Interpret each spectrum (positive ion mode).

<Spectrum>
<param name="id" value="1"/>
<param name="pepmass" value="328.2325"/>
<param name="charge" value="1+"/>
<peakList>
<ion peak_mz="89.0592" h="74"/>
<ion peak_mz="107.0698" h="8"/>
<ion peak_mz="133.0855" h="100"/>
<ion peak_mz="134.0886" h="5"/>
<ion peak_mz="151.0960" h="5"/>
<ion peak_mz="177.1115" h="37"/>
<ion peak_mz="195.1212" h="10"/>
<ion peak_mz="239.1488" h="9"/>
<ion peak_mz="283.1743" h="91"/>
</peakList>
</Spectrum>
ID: C14H34NO7+; most likely C14H30O7 as [M+NH4]+. No structure assigned. Class: Organooxygen compounds. (p = 0.89). Elutes at 39 s.
Peak formulas, by exact mass: 89.0592 C4H9O2+ | 107.0698 C4H11O3+ | 133.0855 C6H13O3+ | 151.0960 C6H15O4+ | 177.1115 C8H17O4+ | 195.1212 C8H19O5+ | 239.1488 C10H23O6+ (C4H11NO lost) | 283.1743 C12H27O7+ (C2H7N lost)
Possible structures for C14H30O7 [M+NH4]+ (probability): CCOCCOCCOCCOCCOCCOCCO: 0.37 | not listed: 0.63

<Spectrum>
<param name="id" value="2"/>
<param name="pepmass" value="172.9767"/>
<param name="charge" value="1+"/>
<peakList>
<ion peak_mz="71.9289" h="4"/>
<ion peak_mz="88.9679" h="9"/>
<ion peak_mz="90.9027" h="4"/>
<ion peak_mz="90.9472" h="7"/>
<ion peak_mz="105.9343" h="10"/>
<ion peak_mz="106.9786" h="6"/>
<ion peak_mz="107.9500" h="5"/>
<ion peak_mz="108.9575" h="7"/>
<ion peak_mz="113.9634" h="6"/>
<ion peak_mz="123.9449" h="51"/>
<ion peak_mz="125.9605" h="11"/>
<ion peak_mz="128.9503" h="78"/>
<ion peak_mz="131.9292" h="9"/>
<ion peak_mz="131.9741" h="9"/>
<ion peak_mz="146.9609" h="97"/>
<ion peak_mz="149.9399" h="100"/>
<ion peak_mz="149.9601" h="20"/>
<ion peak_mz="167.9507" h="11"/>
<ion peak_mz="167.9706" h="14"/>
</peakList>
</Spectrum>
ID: Reads as inorganic or metal-containing ion. (p = 0.80). Elutes at 42 s.

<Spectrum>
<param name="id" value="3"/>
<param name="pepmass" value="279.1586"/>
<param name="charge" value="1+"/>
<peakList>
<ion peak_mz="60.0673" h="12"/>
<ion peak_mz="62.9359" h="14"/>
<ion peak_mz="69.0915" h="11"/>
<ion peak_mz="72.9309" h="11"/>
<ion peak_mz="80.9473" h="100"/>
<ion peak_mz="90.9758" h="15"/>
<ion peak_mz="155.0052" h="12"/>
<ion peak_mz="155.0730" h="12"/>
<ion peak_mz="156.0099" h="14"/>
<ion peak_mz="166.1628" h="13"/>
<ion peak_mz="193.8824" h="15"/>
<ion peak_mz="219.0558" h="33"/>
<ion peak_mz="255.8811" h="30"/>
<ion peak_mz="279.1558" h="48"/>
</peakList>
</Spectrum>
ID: The ion is C16H23O4+. This scan alone may not settle the call. Elutes at 34 s.

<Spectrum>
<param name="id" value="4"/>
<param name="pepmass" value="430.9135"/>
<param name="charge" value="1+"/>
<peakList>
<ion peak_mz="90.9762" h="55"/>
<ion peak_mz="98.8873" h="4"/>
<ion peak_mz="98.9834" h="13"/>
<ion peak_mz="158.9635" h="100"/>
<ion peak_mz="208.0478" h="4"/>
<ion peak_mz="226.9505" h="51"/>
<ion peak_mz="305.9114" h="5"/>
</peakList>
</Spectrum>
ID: Reads as salt cluster ion (C6H6O12Na7+). (p = 0.84). Elutes at 35 s.

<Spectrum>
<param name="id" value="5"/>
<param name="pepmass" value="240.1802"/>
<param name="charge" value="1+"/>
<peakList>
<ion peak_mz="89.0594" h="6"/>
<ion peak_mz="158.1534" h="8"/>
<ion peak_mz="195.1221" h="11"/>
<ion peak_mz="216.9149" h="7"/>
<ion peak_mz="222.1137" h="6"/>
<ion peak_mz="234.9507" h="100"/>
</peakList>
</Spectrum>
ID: The ion is C10H26NO5+. This scan alone may not settle the call. Elutes at 72 s.

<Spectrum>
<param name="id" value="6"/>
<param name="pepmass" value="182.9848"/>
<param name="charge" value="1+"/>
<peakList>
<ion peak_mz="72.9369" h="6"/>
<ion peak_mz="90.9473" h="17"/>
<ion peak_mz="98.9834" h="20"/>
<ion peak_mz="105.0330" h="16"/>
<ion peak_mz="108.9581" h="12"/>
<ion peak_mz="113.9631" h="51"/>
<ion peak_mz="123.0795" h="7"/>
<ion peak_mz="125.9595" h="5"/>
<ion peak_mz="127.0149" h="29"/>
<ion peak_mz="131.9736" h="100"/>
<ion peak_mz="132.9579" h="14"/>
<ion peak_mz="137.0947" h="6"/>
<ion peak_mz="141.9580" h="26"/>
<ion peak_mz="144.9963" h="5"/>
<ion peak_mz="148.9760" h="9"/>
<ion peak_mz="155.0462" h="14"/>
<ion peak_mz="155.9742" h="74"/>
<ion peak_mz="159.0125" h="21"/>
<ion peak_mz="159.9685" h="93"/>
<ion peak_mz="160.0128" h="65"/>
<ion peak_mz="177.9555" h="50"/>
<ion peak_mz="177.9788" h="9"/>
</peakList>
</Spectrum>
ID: Reads as inorganic or metal-containing ion. (p = 0.80). Elutes at 43 s.

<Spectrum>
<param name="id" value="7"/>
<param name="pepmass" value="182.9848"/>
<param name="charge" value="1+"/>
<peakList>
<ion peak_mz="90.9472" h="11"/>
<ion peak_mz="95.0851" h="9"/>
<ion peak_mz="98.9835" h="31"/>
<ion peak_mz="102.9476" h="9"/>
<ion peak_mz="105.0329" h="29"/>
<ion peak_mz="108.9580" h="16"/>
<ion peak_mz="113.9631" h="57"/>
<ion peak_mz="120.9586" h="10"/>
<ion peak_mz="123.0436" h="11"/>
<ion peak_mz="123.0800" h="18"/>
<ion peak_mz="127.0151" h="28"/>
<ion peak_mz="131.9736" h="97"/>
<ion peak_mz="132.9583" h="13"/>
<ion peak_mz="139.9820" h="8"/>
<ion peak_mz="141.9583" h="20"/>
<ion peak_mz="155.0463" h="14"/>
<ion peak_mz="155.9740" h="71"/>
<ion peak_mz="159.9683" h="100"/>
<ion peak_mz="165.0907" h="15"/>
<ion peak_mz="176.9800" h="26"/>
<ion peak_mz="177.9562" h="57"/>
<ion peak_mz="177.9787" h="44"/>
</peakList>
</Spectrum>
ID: Reads as inorganic or metal-containing ion. (p = 0.80). Elutes at 69 s.

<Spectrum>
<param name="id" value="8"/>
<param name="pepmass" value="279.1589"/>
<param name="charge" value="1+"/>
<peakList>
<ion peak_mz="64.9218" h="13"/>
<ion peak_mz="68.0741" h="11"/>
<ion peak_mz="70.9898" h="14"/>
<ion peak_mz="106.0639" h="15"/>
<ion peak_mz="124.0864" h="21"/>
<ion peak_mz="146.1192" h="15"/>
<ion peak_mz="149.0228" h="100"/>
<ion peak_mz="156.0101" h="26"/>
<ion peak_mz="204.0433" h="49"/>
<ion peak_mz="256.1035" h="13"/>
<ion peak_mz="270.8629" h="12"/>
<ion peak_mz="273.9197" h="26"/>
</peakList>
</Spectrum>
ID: Best ion formula, uncertain: C16H23O4+. Elutes at 67 s.

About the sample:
Instrument: Q Exactive
Run type: blank
Dataset: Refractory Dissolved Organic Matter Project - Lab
Tags: dissolved organic matter
